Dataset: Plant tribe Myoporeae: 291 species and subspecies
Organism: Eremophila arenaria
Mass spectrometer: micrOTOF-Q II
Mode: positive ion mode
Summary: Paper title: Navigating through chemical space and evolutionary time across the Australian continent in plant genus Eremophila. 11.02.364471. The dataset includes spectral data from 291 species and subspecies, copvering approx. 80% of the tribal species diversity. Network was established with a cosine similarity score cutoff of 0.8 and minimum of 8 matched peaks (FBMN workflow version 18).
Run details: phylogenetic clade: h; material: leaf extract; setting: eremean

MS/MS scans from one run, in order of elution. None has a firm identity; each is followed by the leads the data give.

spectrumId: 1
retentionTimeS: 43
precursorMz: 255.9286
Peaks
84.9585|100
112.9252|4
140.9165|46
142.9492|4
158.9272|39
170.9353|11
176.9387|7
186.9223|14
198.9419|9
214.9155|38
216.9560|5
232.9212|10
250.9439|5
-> Likely inorganic or metal-containing ion. (p = 0.80)

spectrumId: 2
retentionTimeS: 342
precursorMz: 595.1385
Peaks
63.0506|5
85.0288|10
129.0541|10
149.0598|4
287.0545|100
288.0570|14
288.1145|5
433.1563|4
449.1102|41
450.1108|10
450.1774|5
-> Ion C30H27O13+, likely [M+H]+ of C30H26O13; structure open. Class: Flavonoids. (p = 0.72).
Fragment ions: 85.0288 C4H5O2+; 129.0541 C6H9O3+; 149.0598 C9H9O2+; 287.0545 C15H11O6+; 449.1102 C21H21O11+
Ranked candidates for C30H26O13 [M+H]+: Tiliroside, O=C(C=Cc1ccc(O)cc1)OCC1OC(Oc2c(-c3ccc(O)cc3)oc3cc(O)cc(O)c3c2=O)C(O)C(O)C1O, p=0.10; buddlenoid A, O=C(C=Cc1ccc(O)cc1)OCC1OC(Oc2cc(O)c3c(=O)c(O)c(-c4ccc(O)cc4)oc3c2)C(O)C(O)C1O, p=0.05; O=C(C=Cc1ccc(O)cc1)OCC1OC(Oc2cc3c(O)cc(=O)cc-3oc2-c2ccc(O)c(O)c2)C(O)C(O)C1O, p=0.04; 7-O-(4-Hydroxycinnamoyl) astragalin, O=C(C=Cc1ccc(O)cc1)Oc1cc(O)c2c(=O)c(OC3OC(CO)C(O)C(O)C3O)c(-c3ccc(O)cc3)oc2c1, p=0.03; something else, p=0.78

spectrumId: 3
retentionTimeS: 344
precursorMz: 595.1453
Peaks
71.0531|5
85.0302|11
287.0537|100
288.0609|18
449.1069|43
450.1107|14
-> Ion C30H27O13+, likely [M+H]+ of C30H26O13; structure open. Class: Flavonoids. (p = 0.73).
Fragment ions: 85.0302 C4H5O2+; 287.0537 C15H11O6+; 449.1069 C21H21O11+
Ranked candidates for C30H26O13 [M+H]+: Tiliroside, O=C(C=Cc1ccc(O)cc1)OCC1OC(Oc2c(-c3ccc(O)cc3)oc3cc(O)cc(O)c3c2=O)C(O)C(O)C1O, p=0.10; buddlenoid A, O=C(C=Cc1ccc(O)cc1)OCC1OC(Oc2cc(O)c3c(=O)c(O)c(-c4ccc(O)cc4)oc3c2)C(O)C(O)C1O, p=0.05; O=C(C=Cc1ccc(O)cc1)OCC1OC(Oc2cc3c(O)cc(=O)cc-3oc2-c2ccc(O)c(O)c2)C(O)C(O)C1O, p=0.04; 7-O-(4-Hydroxycinnamoyl) astragalin, O=C(C=Cc1ccc(O)cc1)Oc1cc(O)c2c(=O)c(OC3OC(CO)C(O)C(O)C3O)c(-c3ccc(O)cc3)oc2c1, p=0.03; something else, p=0.78

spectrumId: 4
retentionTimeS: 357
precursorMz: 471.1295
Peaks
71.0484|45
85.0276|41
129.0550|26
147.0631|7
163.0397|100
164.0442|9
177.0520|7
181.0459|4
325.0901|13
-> Likely metal adduct ion. (p = 0.58)

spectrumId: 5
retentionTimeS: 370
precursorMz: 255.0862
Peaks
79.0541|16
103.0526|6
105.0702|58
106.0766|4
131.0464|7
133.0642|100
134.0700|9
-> Ion formula probably C12H15O6+. (p = 0.61).
Fragment ions: 79.0541 C6H7+; 103.0526 C8H7+; 105.0702 C8H9+; 133.0642 C9H9O+

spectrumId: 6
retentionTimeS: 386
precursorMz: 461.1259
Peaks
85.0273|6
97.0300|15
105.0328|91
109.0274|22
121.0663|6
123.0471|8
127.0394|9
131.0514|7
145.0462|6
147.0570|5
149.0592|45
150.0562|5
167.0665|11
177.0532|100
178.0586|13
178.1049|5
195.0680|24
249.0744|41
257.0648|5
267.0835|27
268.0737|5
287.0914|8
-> Ion C19H25O13+, likely [M+H]+ of C19H24O13; structure open. (p = 0.73).
Fragment ions: 85.0273 C4H5O2+; 97.0300 C5H5O2+; 105.0328 C7H5O+; 109.0274 C6H5O2+; 121.0663 C8H9O+; 127.0394 C6H7O3+; 149.0592 C9H9O2+; 177.0532 C10H9O3+; 249.0744 C13H13O5+; 257.0648 C11H13O7+; 267.0835 C13H15O6+; 287.0914 C16H15O5+

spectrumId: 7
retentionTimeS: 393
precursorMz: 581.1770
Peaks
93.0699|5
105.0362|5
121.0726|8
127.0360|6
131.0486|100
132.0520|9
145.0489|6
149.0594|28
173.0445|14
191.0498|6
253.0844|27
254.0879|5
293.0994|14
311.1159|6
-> Ion formula probably C27H33O14+. (p = 0.76).
Fragment ions: 93.0699 C7H9+; 131.0486 C9H7O+; 145.0489 C6H9O4+; 149.0594 C9H9O2+; 173.0445 C7H9O5+; 253.0844 C16H13O3+; 293.0994 C15H17O6+; 311.1159 C15H19O7+

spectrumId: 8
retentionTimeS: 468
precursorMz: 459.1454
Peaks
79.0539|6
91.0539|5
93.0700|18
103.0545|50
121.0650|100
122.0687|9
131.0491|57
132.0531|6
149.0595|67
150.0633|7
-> Ion formula probably C20H27O12+. (p = 0.51).
Fragment ions: 79.0539 C6H7+; 91.0539 C7H7+; 93.0700 C7H9+; 103.0545 C8H7+; 121.0650 C8H9O+; 131.0491 C9H7O+; 149.0595 C9H9O2+

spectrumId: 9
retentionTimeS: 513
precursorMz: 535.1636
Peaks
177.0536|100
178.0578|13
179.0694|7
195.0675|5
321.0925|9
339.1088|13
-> Ion C22H31O15+, likely [M+H]+ of C22H30O15; structure open. (p = 0.82).
Fragment ions: 177.0536 C10H9O3+; 179.0694 C10H11O3+; 339.1088 C16H19O8+
Ranked candidates for C22H30O15 [M+H]+: COc1ccc(C=CC(=O)OCC2OC(OCC(O)C(O)C(O)C(O)C(=O)O)C(O)C(O)C2O)cc1O (in silico), p=0.13; something else, p=0.87

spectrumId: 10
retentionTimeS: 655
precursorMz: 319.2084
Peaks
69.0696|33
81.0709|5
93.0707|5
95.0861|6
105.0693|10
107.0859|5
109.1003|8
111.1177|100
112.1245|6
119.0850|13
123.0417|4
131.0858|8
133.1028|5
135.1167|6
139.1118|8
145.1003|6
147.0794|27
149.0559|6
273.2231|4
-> Ion formula probably C16H31O6+. (p = 0.51).
Fragment ions: 69.0696 C5H9+; 81.0709 C6H9+; 93.0707 C7H9+; 95.0861 C7H11+; 105.0693 C8H9+; 107.0859 C8H11+; 109.1003 C8H13+; 111.1177 C8H15+; 119.0850 C9H11+; 131.0858 C10H11+; 133.1028 C10H13+; 135.1167 C10H15+; 139.1118 C9H15O+; 145.1003 C11H13+; 147.0794 C10H11O+

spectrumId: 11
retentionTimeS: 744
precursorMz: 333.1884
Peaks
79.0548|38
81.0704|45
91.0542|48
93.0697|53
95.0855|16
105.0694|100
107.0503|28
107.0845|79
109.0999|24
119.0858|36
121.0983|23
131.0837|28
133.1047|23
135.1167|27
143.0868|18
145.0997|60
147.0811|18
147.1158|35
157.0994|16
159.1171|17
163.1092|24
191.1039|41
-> Ion formula probably C16H29O7+. (p = 0.66).
Fragment ions: 79.0548 C6H7+; 81.0704 C6H9+; 91.0542 C7H7+; 93.0697 C7H9+; 95.0855 C7H11+; 105.0694 C8H9+; 107.0503 C7H7O+; 107.0845 C8H11+; 109.0999 C8H13+; 119.0858 C9H11+; 131.0837 C10H11+; 135.1167 C10H15+; 143.0868 C11H11+; 145.0997 C11H13+; 147.0811 C10H11O+; 147.1158 C11H15+; 157.0994 C12H13+; 159.1171 C12H15+

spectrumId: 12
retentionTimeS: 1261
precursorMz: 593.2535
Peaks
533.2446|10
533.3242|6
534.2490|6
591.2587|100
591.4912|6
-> Ion formula probably C31H37N4O8+. A better scan would help confirm this.

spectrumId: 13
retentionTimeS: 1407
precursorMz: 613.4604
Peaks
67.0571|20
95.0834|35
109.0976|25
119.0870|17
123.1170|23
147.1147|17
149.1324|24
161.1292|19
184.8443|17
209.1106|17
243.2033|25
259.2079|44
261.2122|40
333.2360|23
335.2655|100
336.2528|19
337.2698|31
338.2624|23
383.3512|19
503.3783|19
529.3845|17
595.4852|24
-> Ion formula probably C37H61N2O5+. A better scan would help confirm this. (p = 0.75).
Fragment ions: 119.0870 C9H11+; 123.1170 C9H15+; 149.1324 C11H17+; 161.1292 C7H17N2O2+; 209.1106 C7H17N2O5+; 259.2079 C18H27O+; 336.2528 C20H34NO3+; 383.3512 C24H47O3+

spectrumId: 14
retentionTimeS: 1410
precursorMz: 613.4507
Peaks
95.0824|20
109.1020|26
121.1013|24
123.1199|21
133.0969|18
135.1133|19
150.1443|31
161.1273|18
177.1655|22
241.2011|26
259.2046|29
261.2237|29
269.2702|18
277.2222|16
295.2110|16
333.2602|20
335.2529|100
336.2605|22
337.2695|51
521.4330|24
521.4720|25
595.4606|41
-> Ion formula probably C37H61N2O5+. A better scan would help confirm this. (p = 0.76).
Fragment ions: 109.1020 C8H13+; 121.1013 C9H13+; 133.0969 C5H13N2O2+; 135.1133 C5H15N2O2+; 161.1273 C7H17N2O2+; 177.1655 C13H21+; 259.2046 C18H27O+; 261.2237 C18H29O+; 335.2529 C16H35N2O5+
